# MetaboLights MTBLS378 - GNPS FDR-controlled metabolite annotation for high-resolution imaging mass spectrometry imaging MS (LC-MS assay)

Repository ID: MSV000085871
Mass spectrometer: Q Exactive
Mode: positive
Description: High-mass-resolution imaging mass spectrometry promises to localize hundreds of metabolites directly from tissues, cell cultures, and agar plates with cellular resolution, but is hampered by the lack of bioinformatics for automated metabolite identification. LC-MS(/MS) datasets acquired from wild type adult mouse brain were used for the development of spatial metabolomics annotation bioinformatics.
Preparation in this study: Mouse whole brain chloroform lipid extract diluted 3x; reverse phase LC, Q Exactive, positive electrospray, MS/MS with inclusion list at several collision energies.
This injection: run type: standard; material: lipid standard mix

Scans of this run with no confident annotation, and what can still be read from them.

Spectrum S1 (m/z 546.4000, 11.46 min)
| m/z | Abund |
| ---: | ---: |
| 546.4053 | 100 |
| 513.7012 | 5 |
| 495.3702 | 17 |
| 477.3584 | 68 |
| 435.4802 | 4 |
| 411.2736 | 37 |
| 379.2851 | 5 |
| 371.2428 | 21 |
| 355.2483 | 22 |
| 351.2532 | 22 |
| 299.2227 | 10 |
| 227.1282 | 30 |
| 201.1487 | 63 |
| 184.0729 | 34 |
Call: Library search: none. Formula candidates: C29H56NO8+ (72% of fragment height).

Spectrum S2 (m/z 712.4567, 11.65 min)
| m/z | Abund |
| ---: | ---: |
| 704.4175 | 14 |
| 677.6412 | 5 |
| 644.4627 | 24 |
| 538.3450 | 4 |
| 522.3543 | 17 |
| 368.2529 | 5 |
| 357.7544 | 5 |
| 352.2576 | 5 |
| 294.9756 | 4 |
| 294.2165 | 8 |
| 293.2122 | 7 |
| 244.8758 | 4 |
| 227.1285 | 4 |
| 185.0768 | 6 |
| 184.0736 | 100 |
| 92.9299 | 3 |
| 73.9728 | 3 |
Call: Fragments: 522.3543 C26H53NO7P+, 293.2122 C18H29O3+, 227.1285 C12H19O4+. Tentative composition C38H67NO9P+.

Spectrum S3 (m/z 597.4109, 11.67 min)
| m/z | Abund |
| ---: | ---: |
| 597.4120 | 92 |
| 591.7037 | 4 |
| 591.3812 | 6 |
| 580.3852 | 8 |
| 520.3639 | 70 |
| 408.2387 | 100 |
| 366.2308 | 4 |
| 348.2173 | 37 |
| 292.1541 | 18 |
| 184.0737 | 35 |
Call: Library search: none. Formula candidates: C32H57N2O8+ (74% of fragment height).

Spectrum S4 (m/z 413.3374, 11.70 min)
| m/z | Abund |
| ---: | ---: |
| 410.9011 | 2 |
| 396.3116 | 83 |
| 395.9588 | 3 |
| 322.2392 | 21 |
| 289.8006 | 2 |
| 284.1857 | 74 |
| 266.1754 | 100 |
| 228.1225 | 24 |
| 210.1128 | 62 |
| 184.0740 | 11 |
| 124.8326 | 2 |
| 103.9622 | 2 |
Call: Likely formula C23H41NO4 ([M+NH4]+, ion C23H45N2O4+).

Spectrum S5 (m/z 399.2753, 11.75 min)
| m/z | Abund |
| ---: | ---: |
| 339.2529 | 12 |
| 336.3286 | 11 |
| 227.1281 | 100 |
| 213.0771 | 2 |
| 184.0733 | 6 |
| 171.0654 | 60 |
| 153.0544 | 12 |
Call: Fragment formulas: 227.1281 C12H19O4+, 171.0654 C8H11O4+. Tentative composition C22H39O6+.

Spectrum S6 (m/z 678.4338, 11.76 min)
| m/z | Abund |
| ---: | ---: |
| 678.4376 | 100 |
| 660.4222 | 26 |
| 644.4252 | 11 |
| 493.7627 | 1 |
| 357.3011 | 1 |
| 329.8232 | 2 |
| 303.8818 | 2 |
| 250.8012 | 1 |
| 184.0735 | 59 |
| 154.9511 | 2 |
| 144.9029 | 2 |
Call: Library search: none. Formula candidates: C34H61N3NaO9+ (67% of fragment height); C36H60N3O9+ (67% of fragment height). Precursor loses H2O to 660.4222.

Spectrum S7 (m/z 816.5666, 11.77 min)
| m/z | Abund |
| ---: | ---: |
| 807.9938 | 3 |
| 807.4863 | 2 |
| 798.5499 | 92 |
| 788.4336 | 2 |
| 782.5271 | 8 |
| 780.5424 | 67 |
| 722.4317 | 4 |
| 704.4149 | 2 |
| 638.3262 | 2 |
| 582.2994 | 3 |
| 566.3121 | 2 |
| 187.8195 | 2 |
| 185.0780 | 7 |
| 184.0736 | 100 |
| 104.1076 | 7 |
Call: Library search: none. Formula: undetermined. Precursor loses 2 H2O to 780.5424. By mass alone: 104.1076 C5H14NO+.

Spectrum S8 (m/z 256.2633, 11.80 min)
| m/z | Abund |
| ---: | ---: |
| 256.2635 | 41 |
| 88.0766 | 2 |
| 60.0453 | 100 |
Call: Tentative composition C16H34NO+. This scan alone may not settle the call.
Candidates for C16H33NO [M+H]+, with the chance of each: N-tetradecylacetamide, CCCCCCCCCCCCCCNC(C)=O: 32% | not listed: 68%
